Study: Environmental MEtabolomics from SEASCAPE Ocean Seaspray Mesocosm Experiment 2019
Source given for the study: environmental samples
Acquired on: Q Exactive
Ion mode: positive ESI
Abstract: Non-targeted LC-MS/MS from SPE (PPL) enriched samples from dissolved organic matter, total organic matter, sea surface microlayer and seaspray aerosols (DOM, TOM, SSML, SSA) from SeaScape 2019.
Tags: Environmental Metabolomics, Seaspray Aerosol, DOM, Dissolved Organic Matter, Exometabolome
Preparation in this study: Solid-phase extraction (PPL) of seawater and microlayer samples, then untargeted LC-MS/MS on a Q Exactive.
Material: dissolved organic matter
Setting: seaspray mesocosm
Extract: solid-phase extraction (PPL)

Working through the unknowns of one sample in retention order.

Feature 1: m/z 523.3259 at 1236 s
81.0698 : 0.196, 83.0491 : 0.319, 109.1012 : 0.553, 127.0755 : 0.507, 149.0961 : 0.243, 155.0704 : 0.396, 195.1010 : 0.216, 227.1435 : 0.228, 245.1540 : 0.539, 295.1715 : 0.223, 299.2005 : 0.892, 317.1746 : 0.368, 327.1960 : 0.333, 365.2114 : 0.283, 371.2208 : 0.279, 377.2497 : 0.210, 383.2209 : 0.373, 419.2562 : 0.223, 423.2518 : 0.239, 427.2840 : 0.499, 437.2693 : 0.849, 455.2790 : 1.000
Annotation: Ion C29H47O8+, likely [M+H]+ of C29H46O8; structure open.

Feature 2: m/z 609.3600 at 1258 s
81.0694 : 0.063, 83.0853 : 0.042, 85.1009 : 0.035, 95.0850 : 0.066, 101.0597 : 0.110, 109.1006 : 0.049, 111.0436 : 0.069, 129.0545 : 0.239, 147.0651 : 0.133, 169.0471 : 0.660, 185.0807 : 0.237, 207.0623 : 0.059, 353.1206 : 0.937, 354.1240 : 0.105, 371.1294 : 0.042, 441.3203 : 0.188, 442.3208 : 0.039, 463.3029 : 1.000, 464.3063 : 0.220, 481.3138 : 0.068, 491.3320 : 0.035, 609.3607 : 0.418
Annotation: Best ion formula, uncertain: C31H54NaO10+.

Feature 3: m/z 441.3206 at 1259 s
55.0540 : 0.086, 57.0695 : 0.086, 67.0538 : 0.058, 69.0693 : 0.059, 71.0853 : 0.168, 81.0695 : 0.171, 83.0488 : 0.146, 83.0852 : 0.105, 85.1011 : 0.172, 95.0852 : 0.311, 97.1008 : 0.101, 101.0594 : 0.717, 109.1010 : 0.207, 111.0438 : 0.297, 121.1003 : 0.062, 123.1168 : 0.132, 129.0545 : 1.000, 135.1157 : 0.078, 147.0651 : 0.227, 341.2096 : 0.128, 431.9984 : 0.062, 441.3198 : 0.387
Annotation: Best ion formula, uncertain: C25H45O6+.

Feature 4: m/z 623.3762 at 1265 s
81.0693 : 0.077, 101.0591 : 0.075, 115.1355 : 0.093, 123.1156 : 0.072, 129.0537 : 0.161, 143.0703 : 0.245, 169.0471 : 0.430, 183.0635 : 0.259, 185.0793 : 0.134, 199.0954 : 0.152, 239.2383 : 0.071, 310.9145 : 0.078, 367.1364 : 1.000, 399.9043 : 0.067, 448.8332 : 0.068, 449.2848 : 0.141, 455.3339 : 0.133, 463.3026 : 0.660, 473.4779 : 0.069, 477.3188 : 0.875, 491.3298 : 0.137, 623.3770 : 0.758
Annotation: Best ion formula, uncertain: C32H56NaO10+.

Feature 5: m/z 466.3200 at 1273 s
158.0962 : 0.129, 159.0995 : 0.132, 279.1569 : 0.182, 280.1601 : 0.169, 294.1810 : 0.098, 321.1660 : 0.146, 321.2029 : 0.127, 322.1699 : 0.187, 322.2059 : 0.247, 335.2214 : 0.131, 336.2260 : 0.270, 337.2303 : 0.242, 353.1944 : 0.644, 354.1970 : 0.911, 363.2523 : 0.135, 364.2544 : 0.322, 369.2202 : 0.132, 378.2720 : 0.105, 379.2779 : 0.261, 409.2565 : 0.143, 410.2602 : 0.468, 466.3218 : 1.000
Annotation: Small ions: 158.0962 C11H12N+.

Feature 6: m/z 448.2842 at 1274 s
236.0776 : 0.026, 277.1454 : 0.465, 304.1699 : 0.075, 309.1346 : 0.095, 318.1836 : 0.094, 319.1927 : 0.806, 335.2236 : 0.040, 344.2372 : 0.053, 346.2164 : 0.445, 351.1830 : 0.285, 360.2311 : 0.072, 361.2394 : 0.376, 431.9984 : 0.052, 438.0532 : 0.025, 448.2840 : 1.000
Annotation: Best ion formula, uncertain: C29H38NO3+.

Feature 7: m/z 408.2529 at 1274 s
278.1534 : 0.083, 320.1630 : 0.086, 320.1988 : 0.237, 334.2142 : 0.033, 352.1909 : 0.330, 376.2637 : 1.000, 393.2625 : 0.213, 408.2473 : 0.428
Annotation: Ion C26H34NO3+, likely [M+H]+ of C26H33NO3; structure open.

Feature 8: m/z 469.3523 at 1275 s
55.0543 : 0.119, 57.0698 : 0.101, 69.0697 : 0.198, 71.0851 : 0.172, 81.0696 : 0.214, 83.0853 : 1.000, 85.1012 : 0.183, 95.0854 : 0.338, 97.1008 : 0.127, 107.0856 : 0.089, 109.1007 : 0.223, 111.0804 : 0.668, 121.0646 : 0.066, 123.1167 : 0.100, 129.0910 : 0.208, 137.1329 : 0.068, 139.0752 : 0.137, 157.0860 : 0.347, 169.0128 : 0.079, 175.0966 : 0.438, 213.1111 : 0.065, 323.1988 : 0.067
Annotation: Best ion formula, uncertain: C27H49O6+.

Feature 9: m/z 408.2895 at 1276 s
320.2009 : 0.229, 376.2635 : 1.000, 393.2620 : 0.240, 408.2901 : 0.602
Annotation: Ion C27H38NO2+, likely [M+H]+ of C27H37NO2; structure open.

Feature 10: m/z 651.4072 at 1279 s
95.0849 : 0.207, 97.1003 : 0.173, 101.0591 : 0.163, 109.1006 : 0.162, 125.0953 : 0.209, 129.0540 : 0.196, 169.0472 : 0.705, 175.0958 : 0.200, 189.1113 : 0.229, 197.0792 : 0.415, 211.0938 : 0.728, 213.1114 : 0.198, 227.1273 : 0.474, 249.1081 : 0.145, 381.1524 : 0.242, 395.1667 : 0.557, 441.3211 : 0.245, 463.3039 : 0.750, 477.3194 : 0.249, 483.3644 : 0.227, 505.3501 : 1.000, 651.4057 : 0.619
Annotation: Best ion formula, uncertain: C34H60NaO10+.

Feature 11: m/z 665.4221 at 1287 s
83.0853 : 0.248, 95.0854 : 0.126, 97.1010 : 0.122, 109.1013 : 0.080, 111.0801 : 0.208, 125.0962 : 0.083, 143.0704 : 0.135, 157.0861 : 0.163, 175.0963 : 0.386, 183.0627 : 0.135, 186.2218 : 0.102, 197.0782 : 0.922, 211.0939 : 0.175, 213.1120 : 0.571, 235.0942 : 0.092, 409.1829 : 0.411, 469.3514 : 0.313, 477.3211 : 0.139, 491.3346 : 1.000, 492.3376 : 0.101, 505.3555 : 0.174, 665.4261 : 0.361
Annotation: Best ion formula, uncertain: C35H62NaO10+.

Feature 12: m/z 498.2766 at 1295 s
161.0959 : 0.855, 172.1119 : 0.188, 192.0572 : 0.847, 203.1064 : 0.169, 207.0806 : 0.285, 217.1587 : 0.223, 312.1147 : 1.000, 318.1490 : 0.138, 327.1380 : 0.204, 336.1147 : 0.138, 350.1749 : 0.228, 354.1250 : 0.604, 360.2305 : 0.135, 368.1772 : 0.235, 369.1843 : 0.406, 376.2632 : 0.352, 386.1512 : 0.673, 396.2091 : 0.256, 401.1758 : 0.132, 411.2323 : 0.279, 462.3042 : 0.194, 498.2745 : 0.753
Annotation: Ranked ion formulas (unconfirmed): C29H41NO4P+ (score 0.26, explains 93%). Small ions: 172.1119 C12H14N+.

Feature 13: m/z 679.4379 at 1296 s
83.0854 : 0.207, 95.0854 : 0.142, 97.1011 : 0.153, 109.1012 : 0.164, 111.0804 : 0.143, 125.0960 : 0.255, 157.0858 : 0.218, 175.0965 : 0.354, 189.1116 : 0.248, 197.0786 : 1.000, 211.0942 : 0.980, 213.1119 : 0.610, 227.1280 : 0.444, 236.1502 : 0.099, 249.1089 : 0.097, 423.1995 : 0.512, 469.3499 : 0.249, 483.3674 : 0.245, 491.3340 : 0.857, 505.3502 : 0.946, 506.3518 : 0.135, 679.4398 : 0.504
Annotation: Best ion formula, uncertain: C36H64NaO10+.

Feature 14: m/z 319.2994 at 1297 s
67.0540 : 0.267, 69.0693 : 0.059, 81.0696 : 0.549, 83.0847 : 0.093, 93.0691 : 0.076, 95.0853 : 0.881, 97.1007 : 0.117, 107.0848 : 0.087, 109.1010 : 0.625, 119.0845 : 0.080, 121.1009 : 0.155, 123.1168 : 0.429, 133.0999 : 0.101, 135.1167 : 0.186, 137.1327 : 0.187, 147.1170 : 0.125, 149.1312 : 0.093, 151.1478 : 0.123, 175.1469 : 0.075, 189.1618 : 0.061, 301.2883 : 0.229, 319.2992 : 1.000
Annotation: Ion C22H39O+, likely [M+H-H2O]+ of C22H40O2; structure open. Class: Fatty Acyls.

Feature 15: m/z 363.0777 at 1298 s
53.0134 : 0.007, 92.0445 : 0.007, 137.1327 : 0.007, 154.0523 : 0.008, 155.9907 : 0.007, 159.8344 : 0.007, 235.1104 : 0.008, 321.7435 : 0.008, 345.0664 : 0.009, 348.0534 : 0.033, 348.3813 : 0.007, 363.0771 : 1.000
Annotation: Ranked ion formulas (unconfirmed): C17H17Cl2N4O+ (score 0.09, explains 60%). Neutral losses: H2O to 345.0664. Small ions: 137.1327 C10H17+, 53.0134 C2HN2+.

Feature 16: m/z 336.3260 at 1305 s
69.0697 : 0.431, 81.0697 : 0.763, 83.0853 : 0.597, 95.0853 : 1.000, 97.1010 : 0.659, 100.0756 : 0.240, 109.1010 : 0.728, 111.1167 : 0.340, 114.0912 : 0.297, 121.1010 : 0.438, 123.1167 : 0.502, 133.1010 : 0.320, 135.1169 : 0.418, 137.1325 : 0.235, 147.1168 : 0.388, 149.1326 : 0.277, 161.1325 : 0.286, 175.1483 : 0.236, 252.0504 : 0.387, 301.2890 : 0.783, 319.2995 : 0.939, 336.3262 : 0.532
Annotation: A weak lead: FA 22:2 amide, C22H41NO, [M+H]+.

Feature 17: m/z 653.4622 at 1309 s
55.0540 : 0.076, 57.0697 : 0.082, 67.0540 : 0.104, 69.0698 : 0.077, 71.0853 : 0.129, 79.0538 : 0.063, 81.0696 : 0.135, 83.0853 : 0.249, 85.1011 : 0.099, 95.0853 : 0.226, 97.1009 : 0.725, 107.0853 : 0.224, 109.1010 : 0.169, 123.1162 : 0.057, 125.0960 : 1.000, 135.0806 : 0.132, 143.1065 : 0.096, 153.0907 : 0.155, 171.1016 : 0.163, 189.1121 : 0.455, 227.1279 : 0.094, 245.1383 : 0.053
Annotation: Best ion formula, uncertain: C37H65O9+.

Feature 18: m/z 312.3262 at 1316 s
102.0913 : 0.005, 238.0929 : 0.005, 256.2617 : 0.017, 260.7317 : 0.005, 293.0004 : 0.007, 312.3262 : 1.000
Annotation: Best ion formula, uncertain: C20H42NO+.

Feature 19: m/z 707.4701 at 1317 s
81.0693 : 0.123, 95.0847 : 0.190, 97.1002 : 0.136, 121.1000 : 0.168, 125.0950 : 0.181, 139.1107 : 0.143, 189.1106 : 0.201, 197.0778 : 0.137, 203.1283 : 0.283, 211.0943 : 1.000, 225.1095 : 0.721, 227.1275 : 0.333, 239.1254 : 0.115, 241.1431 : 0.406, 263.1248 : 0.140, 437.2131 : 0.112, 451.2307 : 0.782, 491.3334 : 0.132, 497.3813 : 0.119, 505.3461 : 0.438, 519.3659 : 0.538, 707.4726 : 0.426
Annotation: Small ions: 81.0693 C6H9+.

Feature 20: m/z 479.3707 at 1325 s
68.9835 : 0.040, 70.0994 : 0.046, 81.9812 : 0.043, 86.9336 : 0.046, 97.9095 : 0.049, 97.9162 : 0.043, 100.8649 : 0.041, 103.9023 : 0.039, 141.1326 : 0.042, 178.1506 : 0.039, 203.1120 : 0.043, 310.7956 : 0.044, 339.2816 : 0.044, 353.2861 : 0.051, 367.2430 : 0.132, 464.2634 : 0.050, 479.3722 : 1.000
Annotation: Best ion formula, uncertain: C27H52NaO5+. This scan alone may not settle the call.

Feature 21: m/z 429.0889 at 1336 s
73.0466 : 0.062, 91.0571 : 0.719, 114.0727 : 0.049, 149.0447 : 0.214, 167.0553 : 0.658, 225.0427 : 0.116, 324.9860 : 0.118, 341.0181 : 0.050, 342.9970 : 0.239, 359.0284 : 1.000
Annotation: Reads as siloxane background ion.

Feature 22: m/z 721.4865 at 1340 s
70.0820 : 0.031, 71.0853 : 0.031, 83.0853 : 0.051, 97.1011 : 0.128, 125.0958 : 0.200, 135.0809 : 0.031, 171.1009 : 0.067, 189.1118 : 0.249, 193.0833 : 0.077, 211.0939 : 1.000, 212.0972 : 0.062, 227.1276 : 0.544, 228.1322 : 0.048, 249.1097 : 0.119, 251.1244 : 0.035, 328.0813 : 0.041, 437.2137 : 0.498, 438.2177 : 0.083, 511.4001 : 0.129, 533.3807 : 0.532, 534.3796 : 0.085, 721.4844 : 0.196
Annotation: Best ion formula, uncertain: C39H70NaO10+.
